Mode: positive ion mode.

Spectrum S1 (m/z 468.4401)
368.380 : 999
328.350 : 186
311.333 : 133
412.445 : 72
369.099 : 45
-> Composition C29H58NO3+; not identified further. This scan alone may not settle the call. Much of the strong signal is not assigned to this ion. Eluted at 3166 s.

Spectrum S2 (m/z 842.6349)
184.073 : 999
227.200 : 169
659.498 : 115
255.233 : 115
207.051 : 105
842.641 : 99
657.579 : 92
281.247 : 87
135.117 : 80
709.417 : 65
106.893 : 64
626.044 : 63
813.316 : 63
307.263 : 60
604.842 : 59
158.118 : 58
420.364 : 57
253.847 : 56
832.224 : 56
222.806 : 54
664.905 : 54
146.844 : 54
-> By mass alone: 158.118 C8H16NO2+, 135.117 C10H15+. Eluted at 3361 s.

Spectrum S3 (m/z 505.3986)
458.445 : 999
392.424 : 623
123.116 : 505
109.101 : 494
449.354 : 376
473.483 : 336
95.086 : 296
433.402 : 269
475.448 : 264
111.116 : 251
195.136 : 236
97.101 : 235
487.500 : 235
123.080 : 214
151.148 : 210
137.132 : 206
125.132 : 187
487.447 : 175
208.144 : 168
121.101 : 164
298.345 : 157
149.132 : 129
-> By mass alone: 151.148 C11H19+, 137.132 C10H17+, 125.132 C9H17+, 123.116 C9H15+, 121.101 C9H13+, 111.116 C8H15+, 109.101 C8H13+, 97.101 C7H13+, 95.086 C7H11+. Eluted at 3196 s.

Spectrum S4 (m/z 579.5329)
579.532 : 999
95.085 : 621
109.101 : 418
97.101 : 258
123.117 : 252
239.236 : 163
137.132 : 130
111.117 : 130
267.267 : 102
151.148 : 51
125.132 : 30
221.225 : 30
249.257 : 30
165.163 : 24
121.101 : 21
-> Ion formula probably C37H71O4+. Eluted at 3225 s.
Annotated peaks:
  95.085 = C7H11+
  97.101 = C7H13+
  109.101 = C8H13+
  111.117 = C8H15+
  123.117 = C9H15+
  125.132 = C9H17+
  137.132 = C10H17+
  151.148 = C11H19+
  221.225 = C16H29+
  239.236 = C16H31O+
  249.257 = C18H33+
  267.267 = C18H35O+
  579.532 = C37H71O4+ (precursor)

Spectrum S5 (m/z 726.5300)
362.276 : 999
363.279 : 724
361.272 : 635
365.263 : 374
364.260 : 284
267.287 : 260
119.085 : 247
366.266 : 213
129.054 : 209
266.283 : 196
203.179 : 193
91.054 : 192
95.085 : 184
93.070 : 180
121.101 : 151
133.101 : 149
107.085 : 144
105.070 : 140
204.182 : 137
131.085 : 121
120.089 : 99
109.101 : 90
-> Ion formula probably C41H75NO7P+. The selected precursor is its M+2 isotope peak. Eluted at 3403 s.

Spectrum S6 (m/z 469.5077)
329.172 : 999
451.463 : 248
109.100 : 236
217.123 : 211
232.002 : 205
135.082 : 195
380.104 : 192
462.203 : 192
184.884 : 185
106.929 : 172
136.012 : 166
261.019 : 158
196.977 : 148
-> Ion formula probably C30H65N2O+. This scan alone may not settle the call. Eluted at 3365 s.

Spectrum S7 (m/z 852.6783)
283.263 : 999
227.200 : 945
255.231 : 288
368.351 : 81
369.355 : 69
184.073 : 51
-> Ion formula probably C46H94NO12+. Eluted at 3128 s.
Ranked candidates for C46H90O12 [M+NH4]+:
  CCCCCCCCCCCCCCCC(=O)OCCOCCOCCOCCOCCOCCOCCOCCOCCOC(=O)CCCCCCCCCCC 45%
  other 55%
Annotated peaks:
  227.200 = C14H27O2+
  255.231 = C16H31O2+
  283.263 = C18H35O2+
  368.351 = C23H46NO2+

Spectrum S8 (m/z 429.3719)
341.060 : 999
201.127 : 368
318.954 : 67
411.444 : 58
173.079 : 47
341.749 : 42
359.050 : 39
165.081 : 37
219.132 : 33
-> Reads as siloxane background ion. This scan alone may not settle the call. Eluted at 3086 s.

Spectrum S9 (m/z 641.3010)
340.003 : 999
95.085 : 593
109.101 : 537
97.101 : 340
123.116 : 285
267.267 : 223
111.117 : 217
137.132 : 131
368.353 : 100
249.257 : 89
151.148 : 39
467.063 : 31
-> By mass alone: 137.132 C10H17+, 123.116 C9H15+, 111.117 C8H15+, 109.101 C8H13+, 97.101 C7H13+, 95.085 C7H11+. Eluted at 3253 s.

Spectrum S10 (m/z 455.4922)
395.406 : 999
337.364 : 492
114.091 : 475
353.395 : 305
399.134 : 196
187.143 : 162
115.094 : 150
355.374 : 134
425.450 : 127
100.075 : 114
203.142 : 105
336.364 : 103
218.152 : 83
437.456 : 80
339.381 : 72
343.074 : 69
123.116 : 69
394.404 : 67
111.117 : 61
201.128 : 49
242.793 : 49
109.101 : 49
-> By mass alone: 123.116 C9H15+, 111.117 C8H15+. Eluted at 3331 s.

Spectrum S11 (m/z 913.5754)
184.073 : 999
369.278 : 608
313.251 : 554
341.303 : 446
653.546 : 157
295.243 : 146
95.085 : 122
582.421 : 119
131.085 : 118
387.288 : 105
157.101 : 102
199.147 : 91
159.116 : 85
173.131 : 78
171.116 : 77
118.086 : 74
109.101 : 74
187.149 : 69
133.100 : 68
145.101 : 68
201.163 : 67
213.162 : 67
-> By mass alone: 157.101 C12H13+, 145.101 C11H13+, 131.085 C10H11+, 118.086 C5H12NO2+, 109.101 C8H13+, 95.085 C7H11+. Eluted at 3151 s.

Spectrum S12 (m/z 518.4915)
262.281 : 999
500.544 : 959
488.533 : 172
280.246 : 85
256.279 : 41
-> Composition C34H64NO2+; not identified further. This scan alone may not settle the call. Much of the strong signal is not assigned to this ion. Eluted at 3276 s.

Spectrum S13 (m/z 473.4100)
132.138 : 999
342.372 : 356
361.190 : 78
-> Ranked ion formulas (unconfirmed): C30H53N2O2+ 0.75. If right, neutral C30H52N2O2, [M+H]+. Assuming C30H53N2O2+: fragment formulas: 342.372 C22H48NO+, 132.138 C7H18NO+. Eluted at 3288 s.

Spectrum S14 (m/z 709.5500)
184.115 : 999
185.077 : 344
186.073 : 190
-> Ion formula probably C37H78N2O8P+. This scan alone may not settle the call. Much of the strong signal is not assigned to this ion. Eluted at 3182 s.

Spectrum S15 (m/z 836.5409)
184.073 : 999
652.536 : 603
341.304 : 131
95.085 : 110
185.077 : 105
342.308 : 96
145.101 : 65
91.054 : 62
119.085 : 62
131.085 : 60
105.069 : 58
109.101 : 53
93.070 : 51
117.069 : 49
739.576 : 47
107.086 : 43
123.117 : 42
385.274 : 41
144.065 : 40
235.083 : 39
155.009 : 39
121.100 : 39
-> Likely the lipid PS 40:6 (C46H78NO10P, [M+H]+). Eluted at 3103 s.
Annotated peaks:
  91.054 = C7H7+
  93.070 = C7H9+
  95.085 = C7H11+
  105.069 = C8H9+
  107.086 = C8H11+
  109.101 = C8H13+
  117.069 = C9H9+
  119.085 = C9H11+
  123.117 = C9H15+
  131.085 = C10H11+
  144.065 = C6H10NO3+
  145.101 = C11H13+
  184.073 = C5H15NO4P+
  341.304 = C21H41O3+

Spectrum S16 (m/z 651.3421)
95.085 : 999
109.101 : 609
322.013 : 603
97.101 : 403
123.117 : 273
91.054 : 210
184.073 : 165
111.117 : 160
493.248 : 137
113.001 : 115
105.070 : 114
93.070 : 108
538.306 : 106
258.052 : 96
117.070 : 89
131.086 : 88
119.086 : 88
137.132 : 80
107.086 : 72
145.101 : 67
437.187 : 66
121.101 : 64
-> By mass alone: 145.101 C11H13+, 137.132 C10H17+, 131.086 C10H11+, 123.117 C9H15+, 121.101 C9H13+, 119.086 C9H11+, 117.070 C9H9+, 111.117 C8H15+, 109.101 C8H13+, 107.086 C8H11+, 105.070 C8H9+, 97.101 C7H13+, 95.085 C7H11+, 93.070 C7H9+, 91.054 C7H7+. Possible markers: 91.054 (benzyl or tropylium). Eluted at 3198 s.

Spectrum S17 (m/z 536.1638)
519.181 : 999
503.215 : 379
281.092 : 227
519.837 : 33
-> Reads as siloxane background ion. This scan alone may not settle the call. Eluted at 3374 s.

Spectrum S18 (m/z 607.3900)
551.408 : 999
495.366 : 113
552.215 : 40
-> Ion formula probably C38H56O4P+. This scan alone may not settle the call. Eluted at 3324 s.

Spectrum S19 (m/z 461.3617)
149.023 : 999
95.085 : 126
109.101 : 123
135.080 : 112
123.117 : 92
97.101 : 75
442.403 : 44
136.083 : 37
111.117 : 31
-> Likely formula C29H48O4 ([M+H]+, ion C29H49O4+). Class: Benzene and substituted derivatives. Eluted at 3122 s.
Ranked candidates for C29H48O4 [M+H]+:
  1-O-decyl 2-O-undecyl benzene-1,2-dicarboxylate, CCCCCCCCCCCOC(=O)c1ccccc1C(=O)OCCCCCCCCCC 19%
  2-henicosoxycarbonylbenzoic acid, CCCCCCCCCCCCCCCCCCCCCOC(=O)c1ccccc1C(=O)O 7%
  1-O-decyl 2-O-(9-methyldecyl) benzene-1,2-dicarboxylate, CCCCCCCCCCOC(=O)c1ccccc1C(=O)OCCCCCCCCC(C)C 3%
  other 71%
Annotated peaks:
  95.085 = C7H11+
  97.101 = C7H13+
  109.101 = C8H13+
  123.117 = C9H15+
  135.080 = C9H11O+
  149.023 = C8H5O3+

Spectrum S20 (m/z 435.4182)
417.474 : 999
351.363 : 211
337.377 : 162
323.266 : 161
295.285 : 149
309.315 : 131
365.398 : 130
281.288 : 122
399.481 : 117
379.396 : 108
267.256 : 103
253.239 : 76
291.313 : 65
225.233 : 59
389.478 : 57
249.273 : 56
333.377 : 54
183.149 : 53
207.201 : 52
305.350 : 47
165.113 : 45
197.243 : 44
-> Composition C29H55O2+; not identified further. This scan alone may not settle the call. Much of the strong signal is not assigned to this ion. Eluted at 3227 s.

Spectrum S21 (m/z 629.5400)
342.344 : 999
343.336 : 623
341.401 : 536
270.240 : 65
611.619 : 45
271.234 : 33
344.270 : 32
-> Ion formula probably C41H71O4+. The selected precursor is its M+2 isotope peak. Eluted at 3111 s.

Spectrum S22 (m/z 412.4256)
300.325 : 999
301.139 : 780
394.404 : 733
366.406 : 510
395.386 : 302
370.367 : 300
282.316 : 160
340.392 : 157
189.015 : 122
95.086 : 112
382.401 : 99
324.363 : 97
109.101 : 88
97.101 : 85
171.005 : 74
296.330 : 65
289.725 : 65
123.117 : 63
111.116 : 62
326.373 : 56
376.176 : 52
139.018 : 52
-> Ion formula probably C25H54N3O+. This scan alone may not settle the call. Eluted at 3197 s.

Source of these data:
Sample origin: Homo sapiens
Mass spectrometer: LTQ Orbitrap Velos
Material: primary lung fibroblasts
Time: 24 h
Treatment: icMERS-CoV infection
Method: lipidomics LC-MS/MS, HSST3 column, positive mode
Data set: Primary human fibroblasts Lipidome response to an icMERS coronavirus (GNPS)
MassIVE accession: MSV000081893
